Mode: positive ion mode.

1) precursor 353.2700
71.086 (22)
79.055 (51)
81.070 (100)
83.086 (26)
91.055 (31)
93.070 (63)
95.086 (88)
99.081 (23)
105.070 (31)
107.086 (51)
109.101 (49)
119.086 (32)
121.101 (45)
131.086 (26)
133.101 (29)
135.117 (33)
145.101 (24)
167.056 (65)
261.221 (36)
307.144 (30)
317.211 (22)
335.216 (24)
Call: Tentatively the lipid MG 18:3 (C21H36O4, [M+H]+). Retention 10.8 min.
Peak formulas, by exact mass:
  m/z 261.221 C18H29O+ (C3H8O3 lost)
  m/z 145.101 C11H13+
  m/z 135.117 C10H15+
  m/z 133.101 C10H13+
  m/z 131.086 C10H11+
  m/z 121.101 C9H13+
  m/z 119.086 C9H11+
  m/z 109.101 C8H13+
  m/z 107.086 C8H11+
  m/z 105.070 C8H9+
  m/z 99.081 C6H11O+
  m/z 95.086 C7H11+
  m/z 93.070 C7H9+
  m/z 91.055 C7H7+
  m/z 83.086 C6H11+
  m/z 81.070 C6H9+
  m/z 79.055 C6H7+
  m/z 71.086 C5H11+

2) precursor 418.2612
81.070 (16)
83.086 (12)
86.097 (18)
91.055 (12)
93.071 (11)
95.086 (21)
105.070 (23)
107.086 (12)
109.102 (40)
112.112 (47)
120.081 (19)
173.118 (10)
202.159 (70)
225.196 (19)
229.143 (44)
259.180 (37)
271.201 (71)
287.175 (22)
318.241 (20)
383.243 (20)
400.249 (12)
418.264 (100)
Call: Low-mass fragments fit 120.081 C8H10N+, 112.112 C7H14N+, 109.102 C8H13+, 107.086 C8H11+, 105.070 C8H9+, 95.086 C7H11+, 91.055 C7H7+, 86.097 C5H12N+, 81.070 C6H9+. Retention 10.8 min.

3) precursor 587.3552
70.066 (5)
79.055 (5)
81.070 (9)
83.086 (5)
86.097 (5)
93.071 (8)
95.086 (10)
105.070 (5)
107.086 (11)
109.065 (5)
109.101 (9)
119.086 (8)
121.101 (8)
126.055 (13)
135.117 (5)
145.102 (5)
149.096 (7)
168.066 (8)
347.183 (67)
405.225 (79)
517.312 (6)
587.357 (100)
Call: Low-mass fragments fit 168.066 C8H10NO3+, 149.096 C10H13O+, 135.117 C10H15+, 126.055 C6H8NO2+, 121.101 C9H13+, 119.086 C9H11+, 109.101 C8H13+, 107.086 C8H11+, 105.070 C8H9+, 95.086 C7H11+, 81.070 C6H9+. Retention 11.0 min.

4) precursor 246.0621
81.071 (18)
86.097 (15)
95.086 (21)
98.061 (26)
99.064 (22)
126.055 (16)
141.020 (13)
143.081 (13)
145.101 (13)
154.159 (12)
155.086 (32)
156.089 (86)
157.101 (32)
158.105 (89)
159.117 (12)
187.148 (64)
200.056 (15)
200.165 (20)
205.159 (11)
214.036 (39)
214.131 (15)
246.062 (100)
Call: Mass differences fit CH4O to 214.036, CH2O2 to 200.056. Low-mass fragments fit 126.055 C6H8NO2+, 98.061 C5H8NO+. Retention 11.0 min.

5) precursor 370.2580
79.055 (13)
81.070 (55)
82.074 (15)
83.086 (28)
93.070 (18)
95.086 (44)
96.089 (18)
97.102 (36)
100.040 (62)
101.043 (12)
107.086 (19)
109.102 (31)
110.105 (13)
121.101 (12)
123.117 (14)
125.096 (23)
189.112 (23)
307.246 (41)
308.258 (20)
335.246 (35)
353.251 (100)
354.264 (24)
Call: Best ion formula, uncertain: C20H36NO5+. Retention 11.1 min.
Peak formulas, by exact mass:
  m/z 335.246 C20H33NO3+•
  m/z 308.258 C19H34NO2+ (CH2O3 lost)
  m/z 189.112 C9H17O4+
  m/z 125.096 C8H13O+
  m/z 123.117 C9H15+
  m/z 121.101 C9H13+
  m/z 109.102 C8H13+
  m/z 107.086 C8H11+
  m/z 100.040 C4H6NO2+
  m/z 97.102 C7H13+
  m/z 95.086 C7H11+
  m/z 93.070 C7H9+
  m/z 83.086 C6H11+
  m/z 81.070 C6H9+
  m/z 79.055 C6H7+

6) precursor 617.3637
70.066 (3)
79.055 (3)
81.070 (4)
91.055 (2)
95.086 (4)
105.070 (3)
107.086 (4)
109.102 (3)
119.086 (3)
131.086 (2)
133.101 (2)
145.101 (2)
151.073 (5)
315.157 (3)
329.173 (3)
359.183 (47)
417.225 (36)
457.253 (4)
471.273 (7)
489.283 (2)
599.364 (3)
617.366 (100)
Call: Best ion formula, uncertain: C33H54NaO9+. Retention 11.1 min.
Peak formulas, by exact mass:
  m/z 617.366 precursor
  m/z 489.283 C26H42NaO7+
  m/z 471.273 C26H40NaO6+
  m/z 417.225 C22H34NaO6+
  m/z 359.183 C19H28NaO5+
  m/z 329.173 C18H26NaO4+
  m/z 315.157 C17H24NaO4+
  m/z 151.073 C7H12NaO2+
  m/z 145.101 C11H13+
  m/z 133.101 C10H13+
  m/z 131.086 C10H11+
  m/z 119.086 C9H11+
  m/z 109.102 C8H13+
  m/z 107.086 C8H11+
  m/z 105.070 C8H9+
  m/z 95.086 C7H11+
  m/z 91.055 C7H7+
  m/z 81.070 C6H9+
  m/z 79.055 C6H7+

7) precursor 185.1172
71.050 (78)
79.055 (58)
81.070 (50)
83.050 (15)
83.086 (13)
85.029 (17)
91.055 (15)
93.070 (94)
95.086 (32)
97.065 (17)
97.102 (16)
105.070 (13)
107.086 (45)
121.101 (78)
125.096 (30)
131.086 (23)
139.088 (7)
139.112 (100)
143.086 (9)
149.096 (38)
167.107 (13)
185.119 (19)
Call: C10H17O3+; most likely C10H16O3 as [M+H]+. No structure assigned. Retention 11.1 min.
Peak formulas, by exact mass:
  m/z 185.119 precursor
  m/z 167.107 C10H15O2+ (H2O lost)
  m/z 149.096 C10H13O+ (2 H2O lost)
  m/z 139.112 C9H15O+ (CH2O2 lost)
  m/z 131.086 C10H11+ (3 H2O lost)
  m/z 125.096 C8H13O+ (C2H4O2 lost)
  m/z 121.101 C9H13+ (CH2O2 + H2O lost)
  m/z 107.086 C8H11+ (C2H6O3 lost)
  m/z 105.070 C8H9+ (C2H8O3 lost)
  m/z 97.102 C7H13+ (C3H4O3 lost)
  m/z 97.065 C6H9O+ (C4H8O2 lost)
  m/z 95.086 C7H11+ (C3H6O3 lost)
  m/z 93.070 C7H9+ (C3H8O3 lost)
  m/z 91.055 C7H7+ (C3H10O3 lost)
  m/z 85.029 C4H5O2+
  m/z 83.086 C6H11+
  m/z 83.050 C5H7O+
  m/z 81.070 C6H9+
  m/z 79.055 C6H7+
  m/z 71.050 C4H7O+

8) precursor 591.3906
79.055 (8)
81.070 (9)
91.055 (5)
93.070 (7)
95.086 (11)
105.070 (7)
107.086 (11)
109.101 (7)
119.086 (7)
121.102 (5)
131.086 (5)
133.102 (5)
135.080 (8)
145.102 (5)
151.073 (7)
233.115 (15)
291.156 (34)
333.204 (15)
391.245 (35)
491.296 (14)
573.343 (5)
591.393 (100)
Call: Low-mass fragments fit 145.102 C11H13+, 135.080 C9H11O+, 121.102 C9H13+, 119.086 C9H11+, 109.101 C8H13+, 107.086 C8H11+, 105.070 C8H9+, 95.086 C7H11+, 93.070 C7H9+, 81.070 C6H9+. Retention 11.2 min.

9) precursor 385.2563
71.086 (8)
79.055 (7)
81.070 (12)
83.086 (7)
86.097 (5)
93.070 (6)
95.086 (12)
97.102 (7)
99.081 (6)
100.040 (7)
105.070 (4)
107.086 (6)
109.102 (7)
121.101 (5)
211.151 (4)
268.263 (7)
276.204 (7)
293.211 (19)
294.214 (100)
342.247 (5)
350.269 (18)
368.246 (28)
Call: Low-mass fragments fit 109.102 C8H13+, 107.086 C8H11+, 100.040 C4H6NO2+, 99.081 C6H11O+, 97.102 C7H13+, 95.086 C7H11+, 93.070 C7H9+, 81.070 C6H9+. Retention 11.3 min.

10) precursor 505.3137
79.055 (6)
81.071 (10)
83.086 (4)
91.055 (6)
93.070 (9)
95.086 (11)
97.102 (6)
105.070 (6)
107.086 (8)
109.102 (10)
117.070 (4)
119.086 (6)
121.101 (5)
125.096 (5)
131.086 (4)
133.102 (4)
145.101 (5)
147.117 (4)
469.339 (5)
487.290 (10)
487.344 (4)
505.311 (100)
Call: Mass differences fit HCl to 469.339. Low-mass fragments fit 147.117 C11H15+, 145.101 C11H13+, 133.102 C10H13+, 131.086 C10H11+, 125.096 C8H13O+, 121.101 C9H13+, 119.086 C9H11+, 117.070 C9H9+, 109.102 C8H13+, 107.086 C8H11+, 105.070 C8H9+, 97.102 C7H13+, 95.086 C7H11+, 93.070 C7H9+, 91.055 C7H7+, 83.086 C6H11+. Retention 11.4 min.

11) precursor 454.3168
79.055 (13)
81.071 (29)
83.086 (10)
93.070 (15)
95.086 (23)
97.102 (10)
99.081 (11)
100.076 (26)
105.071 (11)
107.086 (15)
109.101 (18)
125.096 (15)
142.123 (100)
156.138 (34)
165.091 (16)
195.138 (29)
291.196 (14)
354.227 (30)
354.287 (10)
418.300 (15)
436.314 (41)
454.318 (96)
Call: Low-mass fragments fit 156.138 C9H18NO+, 142.123 C8H16NO+, 125.096 C8H13O+, 109.101 C8H13+, 107.086 C8H11+, 105.071 C8H9+, 100.076 C5H10NO+, 99.081 C6H11O+, 97.102 C7H13+, 95.086 C7H11+, 93.070 C7H9+, 83.086 C6H11+, 79.055 C6H7+. Retention 11.6 min.

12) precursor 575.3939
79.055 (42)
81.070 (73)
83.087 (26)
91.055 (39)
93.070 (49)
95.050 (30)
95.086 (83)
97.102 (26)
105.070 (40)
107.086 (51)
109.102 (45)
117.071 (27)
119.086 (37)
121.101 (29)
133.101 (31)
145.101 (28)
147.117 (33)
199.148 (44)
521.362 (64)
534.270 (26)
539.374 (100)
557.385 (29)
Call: Mass differences fit H2O to 557.385, 2 H2O to 539.374, 3 H2O to 521.362. Low-mass fragments fit 147.117 C11H15+, 145.101 C11H13+, 133.101 C10H13+, 121.101 C9H13+, 119.086 C9H11+, 109.102 C8H13+, 107.086 C8H11+, 105.070 C8H9+, 95.086 C7H11+, 93.070 C7H9+, 91.055 C7H7+. Retention 11.9 min.

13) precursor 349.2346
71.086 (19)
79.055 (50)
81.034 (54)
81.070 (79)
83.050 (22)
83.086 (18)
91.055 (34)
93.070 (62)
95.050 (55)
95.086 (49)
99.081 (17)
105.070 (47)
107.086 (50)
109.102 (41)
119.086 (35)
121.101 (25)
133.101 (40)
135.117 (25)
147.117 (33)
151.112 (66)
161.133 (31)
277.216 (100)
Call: Best ion formula, uncertain: C19H34NaO4+. This ion alone may not settle the call. Retention 12.0 min.
Peak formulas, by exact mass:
  m/z 277.216 C18H29O2+ (CH5NaO2 lost)
  m/z 161.133 C12H17+
  m/z 151.112 C10H15O+
  m/z 147.117 C11H15+
  m/z 135.117 C10H15+
  m/z 133.101 C10H13+
  m/z 121.101 C9H13+
  m/z 119.086 C9H11+
  m/z 109.102 C8H13+
  m/z 107.086 C8H11+
  m/z 105.070 C8H9+
  m/z 99.081 C6H11O+
  m/z 95.086 C7H11+
  m/z 95.050 C6H7O+
  m/z 93.070 C7H9+
  m/z 91.055 C7H7+
  m/z 83.086 C6H11+
  m/z 83.050 C5H7O+
  m/z 81.070 C6H9+
  m/z 81.034 C5H5O+
  m/z 79.055 C6H7+
  m/z 71.086 C5H11+

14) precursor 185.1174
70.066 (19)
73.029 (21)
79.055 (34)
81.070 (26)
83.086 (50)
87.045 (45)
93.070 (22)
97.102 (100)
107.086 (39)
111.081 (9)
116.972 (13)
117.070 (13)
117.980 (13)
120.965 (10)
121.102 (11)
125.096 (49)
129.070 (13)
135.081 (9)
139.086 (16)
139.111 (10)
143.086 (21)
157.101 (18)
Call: Mass differences fit C2H4O2 to 125.096, CH2O2 + H2O to 121.102. Low-mass fragments fit 139.111 C9H15O+, 139.086 C7H11N2O+, 125.096 C8H13O+, 121.102 C9H13+, 111.081 C7H11O+, 107.086 C8H11+, 97.102 C7H13+, 93.070 C7H9+, 87.045 C4H7O2+, 83.086 C6H11+, 81.070 C6H9+. Retention 12.0 min.

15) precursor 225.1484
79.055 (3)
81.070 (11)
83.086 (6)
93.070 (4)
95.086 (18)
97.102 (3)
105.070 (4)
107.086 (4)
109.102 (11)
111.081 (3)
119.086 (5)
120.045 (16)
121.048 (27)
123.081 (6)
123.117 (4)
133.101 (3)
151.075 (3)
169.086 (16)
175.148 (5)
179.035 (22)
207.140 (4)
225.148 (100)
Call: C13H21O3+; most likely C13H20O3 as [M+H]+. No structure assigned. Retention 12.0 min.
Peak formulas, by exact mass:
  m/z 225.148 precursor
  m/z 169.086 C9H13O3+ (C4H8 lost)
  m/z 151.075 C9H11O2+ (C4H10O lost)
  m/z 133.101 C10H13+ (C3H8O3 lost)
  m/z 123.117 C9H15+
  m/z 123.081 C8H11O+
  m/z 119.086 C9H11+
  m/z 111.081 C7H11O+
  m/z 109.102 C8H13+
  m/z 107.086 C8H11+
  m/z 105.070 C8H9+
  m/z 97.102 C7H13+
  m/z 95.086 C7H11+
  m/z 93.070 C7H9+
  m/z 83.086 C6H11+
  m/z 81.070 C6H9+
  m/z 79.055 C6H7+

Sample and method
Source: Streptomyces clavuligerus
Instrument: Q Exactive
Extract: methanol
Genotype: nocE overexpression
Data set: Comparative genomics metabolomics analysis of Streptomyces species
